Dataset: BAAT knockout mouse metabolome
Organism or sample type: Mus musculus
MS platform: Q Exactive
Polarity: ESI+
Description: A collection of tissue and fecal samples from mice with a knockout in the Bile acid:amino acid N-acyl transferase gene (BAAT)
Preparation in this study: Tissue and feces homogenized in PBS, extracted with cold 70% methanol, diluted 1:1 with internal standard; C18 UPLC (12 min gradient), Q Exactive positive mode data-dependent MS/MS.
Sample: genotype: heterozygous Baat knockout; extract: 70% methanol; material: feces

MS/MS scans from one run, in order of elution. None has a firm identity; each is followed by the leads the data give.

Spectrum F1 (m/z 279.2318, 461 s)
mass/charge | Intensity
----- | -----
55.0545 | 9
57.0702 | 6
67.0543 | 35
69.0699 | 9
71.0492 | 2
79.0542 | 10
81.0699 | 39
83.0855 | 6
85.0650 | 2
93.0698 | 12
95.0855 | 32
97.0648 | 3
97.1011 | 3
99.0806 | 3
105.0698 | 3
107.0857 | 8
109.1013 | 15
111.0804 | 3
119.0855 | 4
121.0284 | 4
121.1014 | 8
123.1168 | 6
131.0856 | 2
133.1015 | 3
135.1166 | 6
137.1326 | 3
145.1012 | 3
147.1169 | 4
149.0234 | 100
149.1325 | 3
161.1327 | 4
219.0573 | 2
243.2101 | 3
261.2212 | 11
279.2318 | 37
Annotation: Fragment formulas: 81.0699 C6H9+, 67.0543 C5H7+. Composition C18H31O2+; not identified further.

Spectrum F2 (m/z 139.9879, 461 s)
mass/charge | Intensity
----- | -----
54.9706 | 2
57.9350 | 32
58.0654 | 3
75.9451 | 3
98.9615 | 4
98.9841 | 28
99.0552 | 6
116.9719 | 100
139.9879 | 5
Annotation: Reads as inorganic or metal-containing ion.

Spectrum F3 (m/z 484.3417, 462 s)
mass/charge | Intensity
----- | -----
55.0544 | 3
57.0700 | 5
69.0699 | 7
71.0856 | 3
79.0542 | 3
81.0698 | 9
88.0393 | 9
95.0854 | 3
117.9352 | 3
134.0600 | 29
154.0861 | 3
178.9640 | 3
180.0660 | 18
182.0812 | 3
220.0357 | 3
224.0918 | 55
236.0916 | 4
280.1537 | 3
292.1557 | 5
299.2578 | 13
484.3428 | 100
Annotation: Formula candidates: C30H46NO4+ 0.84. By mass alone: 154.0861 C8H12NO2+, 88.0393 C3H6NO2+, 81.0698 C6H9+, 79.0542 C6H7+, 71.0856 C5H11+, 69.0699 C5H9+, 57.0700 C4H9+, 55.0544 C4H7+.

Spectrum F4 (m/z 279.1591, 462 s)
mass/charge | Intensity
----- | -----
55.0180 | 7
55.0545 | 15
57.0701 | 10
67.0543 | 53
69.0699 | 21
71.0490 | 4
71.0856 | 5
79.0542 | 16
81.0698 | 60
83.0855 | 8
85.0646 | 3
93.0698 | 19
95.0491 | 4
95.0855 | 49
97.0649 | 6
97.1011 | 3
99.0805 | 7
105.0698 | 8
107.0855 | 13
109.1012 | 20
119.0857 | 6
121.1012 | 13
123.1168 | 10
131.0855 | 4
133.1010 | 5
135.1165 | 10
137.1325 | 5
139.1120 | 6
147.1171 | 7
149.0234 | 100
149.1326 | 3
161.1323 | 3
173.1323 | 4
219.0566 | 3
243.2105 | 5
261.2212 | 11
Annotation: [M+H]+ of C16H22O4; a weak lead is Dibutyl phthalate, CCCCOC(=O)c1ccccc1C(=O)OCCCC or something close to it.
Possible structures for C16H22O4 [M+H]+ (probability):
  Dibutyl phthalate, CCCCOC(=O)c1ccccc1C(=O)OCCCC: 0.65
  Diisobutyl phthalate, CC(C)COC(=O)c1ccccc1C(=O)OCC(C)C: 0.06
  not listed: 0.29

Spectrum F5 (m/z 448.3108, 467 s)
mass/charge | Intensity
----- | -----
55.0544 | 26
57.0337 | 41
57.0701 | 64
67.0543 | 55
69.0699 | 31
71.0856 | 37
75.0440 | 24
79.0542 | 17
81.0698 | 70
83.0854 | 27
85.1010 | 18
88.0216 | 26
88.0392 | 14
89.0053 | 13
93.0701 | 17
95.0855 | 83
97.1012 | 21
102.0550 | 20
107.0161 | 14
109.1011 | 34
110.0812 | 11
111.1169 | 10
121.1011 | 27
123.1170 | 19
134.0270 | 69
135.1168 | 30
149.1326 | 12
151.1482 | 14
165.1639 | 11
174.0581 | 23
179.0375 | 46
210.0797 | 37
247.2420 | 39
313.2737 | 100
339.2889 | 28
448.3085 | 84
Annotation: Formula candidates: C23H46NO5S+ 0.71. If right, neutral C23H45NO5S, [M+H]+. Under C23H46NO5S+: peaks explained: 313.2737 C19H37O3+, 95.0855 C7H11+, 81.0698 C6H9+.

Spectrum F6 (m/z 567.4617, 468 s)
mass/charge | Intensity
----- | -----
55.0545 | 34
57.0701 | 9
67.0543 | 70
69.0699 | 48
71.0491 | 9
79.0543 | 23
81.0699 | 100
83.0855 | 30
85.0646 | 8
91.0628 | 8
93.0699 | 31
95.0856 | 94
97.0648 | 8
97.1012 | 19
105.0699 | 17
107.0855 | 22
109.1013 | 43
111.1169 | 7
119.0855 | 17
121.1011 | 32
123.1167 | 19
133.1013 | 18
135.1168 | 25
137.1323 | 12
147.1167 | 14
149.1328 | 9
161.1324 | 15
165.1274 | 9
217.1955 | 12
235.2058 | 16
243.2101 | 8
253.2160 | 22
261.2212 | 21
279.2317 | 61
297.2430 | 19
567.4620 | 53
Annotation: Best ion formula, uncertain: C34H63O6+.

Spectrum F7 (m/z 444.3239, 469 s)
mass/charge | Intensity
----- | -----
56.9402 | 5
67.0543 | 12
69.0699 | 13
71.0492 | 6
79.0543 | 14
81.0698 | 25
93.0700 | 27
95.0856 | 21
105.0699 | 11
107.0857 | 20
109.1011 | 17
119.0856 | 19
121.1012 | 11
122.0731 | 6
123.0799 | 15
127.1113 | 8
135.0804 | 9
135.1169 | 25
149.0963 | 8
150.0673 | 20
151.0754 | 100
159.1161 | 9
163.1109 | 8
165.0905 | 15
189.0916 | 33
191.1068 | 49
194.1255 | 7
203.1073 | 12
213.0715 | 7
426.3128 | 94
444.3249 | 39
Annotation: Formula candidates: C24H47NO4P+ 0.65. If right, neutral C24H46NO4P, [M+H]+. Neutral losses: H2O to 426.3128. By mass alone: 135.1169 C10H15+, 119.0856 C9H11+, 109.1011 C8H13+, 107.0857 C8H11+, 95.0856 C7H11+, 93.0700 C7H9+, 81.0698 C6H9+, 79.0543 C6H7+.

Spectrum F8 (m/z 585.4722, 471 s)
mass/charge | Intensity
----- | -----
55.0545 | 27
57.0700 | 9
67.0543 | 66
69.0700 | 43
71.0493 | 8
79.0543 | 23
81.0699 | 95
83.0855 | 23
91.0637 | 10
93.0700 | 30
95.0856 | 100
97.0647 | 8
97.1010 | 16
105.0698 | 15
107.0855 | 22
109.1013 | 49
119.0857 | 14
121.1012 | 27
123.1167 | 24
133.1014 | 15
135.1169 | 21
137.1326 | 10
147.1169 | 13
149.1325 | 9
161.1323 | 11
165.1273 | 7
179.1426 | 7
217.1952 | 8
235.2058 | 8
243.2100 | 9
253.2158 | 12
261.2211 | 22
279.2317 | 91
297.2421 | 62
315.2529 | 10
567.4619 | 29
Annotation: Fragments: 279.2317 C18H31O2+, 95.0856 C7H11+, 81.0699 C6H9+, 67.0543 C5H7+. Best ion formula, uncertain: C34H65O7+.

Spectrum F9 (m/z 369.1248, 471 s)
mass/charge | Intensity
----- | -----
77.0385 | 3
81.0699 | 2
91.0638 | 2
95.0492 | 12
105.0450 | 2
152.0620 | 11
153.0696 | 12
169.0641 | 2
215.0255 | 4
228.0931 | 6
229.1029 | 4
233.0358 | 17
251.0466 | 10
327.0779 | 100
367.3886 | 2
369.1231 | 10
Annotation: [M+H]+ of C21H21O4P; a weak lead is diphenyl (4-propan-2-ylphenyl) phosphate, CC(C)c1ccc(OP(=O)(Oc2ccccc2)Oc2ccccc2)cc1 or something close to it.
Possible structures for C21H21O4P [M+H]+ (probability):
  2-Isopropylphenyl diphenyl phosphate, CC(C)c1ccccc1OP(=O)(Oc1ccccc1)Oc1ccccc1: 0.30
  diphenyl (4-propan-2-ylphenyl) phosphate, CC(C)c1ccc(OP(=O)(Oc2ccccc2)Oc2ccccc2)cc1: 0.19
  diphenyl (3-propan-2-ylphenyl) phosphate, CC(C)c1cccc(OP(=O)(Oc2ccccc2)Oc2ccccc2)c1: 0.03
  not listed: 0.48

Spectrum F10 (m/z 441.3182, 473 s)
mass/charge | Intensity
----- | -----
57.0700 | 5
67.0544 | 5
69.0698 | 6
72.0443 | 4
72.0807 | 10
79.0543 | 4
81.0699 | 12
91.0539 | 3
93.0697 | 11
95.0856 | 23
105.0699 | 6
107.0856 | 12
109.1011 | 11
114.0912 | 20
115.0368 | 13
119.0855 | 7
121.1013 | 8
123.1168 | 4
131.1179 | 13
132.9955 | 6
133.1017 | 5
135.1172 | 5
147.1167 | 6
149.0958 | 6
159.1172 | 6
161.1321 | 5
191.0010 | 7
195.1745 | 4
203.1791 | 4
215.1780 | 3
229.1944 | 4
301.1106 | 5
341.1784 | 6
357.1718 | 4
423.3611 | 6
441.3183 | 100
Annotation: Formula candidates: C21H41N6O4+ 0.16. By mass alone: 131.1179 C6H15N2O+, 114.0912 C6H12NO+, 109.1011 C8H13+, 107.0856 C8H11+, 95.0856 C7H11+, 93.0697 C7H9+, 81.0699 C6H9+, 72.0807 C4H10N+.

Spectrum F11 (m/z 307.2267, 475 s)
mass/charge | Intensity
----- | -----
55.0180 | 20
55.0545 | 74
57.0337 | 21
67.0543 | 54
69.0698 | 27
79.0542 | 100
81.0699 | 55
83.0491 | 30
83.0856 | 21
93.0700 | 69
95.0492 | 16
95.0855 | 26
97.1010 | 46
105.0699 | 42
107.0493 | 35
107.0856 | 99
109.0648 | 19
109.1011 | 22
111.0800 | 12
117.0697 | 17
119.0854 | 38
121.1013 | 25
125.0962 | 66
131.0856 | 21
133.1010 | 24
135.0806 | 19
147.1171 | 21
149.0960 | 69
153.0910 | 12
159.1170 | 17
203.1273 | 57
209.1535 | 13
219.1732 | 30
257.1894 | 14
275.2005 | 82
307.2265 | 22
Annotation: Assigned ions: 275.2005 C18H27O2+, 107.0856 C8H11+, 79.0542 C6H7+, 55.0545 C4H7+. A weak lead: FA 18:4;O methyl ester, C19H30O3, [M+H]+.

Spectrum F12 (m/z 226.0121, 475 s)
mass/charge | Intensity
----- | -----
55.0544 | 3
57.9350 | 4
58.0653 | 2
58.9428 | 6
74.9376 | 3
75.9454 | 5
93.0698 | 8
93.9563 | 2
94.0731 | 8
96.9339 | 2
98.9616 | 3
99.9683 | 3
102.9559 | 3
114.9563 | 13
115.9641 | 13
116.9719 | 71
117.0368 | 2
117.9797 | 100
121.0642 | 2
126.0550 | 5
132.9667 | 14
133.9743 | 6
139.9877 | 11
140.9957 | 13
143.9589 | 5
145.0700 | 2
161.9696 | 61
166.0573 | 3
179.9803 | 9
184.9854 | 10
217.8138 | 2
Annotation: Reads as inorganic or metal-containing ion.

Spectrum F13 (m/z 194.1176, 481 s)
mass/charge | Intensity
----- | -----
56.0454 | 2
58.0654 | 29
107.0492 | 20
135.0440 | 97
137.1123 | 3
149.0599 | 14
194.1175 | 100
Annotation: [M]+ of C11H16NO2; best candidate, uncertain: (4-carboxyphenyl)methyl-trimethylazanium, C[N+](C)(C)Cc1ccc(C(=O)O)cc1.
Possible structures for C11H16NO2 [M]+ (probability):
  (4-carboxyphenyl)methyl-trimethylazanium, C[N+](C)(C)Cc1ccc(C(=O)O)cc1: 0.57
  (3-carboxyphenyl)methyl-trimethylazanium, C[N+](C)(C)Cc1cccc(C(=O)O)c1: 0.06
  not listed: 0.37

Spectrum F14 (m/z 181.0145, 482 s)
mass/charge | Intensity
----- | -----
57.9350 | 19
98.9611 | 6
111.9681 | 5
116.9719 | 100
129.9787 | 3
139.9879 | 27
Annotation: Reads as inorganic or metal-containing ion.

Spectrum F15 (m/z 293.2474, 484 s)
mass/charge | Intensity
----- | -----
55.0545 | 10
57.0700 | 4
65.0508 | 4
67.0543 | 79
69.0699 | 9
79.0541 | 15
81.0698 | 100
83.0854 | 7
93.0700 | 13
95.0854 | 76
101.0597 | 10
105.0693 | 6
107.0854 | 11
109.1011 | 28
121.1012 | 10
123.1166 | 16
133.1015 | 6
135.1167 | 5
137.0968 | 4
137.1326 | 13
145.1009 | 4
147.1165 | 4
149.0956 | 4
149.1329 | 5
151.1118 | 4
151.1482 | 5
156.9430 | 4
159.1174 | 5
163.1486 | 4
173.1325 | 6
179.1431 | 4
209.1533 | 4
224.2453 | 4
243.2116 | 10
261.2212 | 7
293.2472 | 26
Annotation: A weak lead: FA 18:3 methyl ester, C19H32O2, [M+H]+.
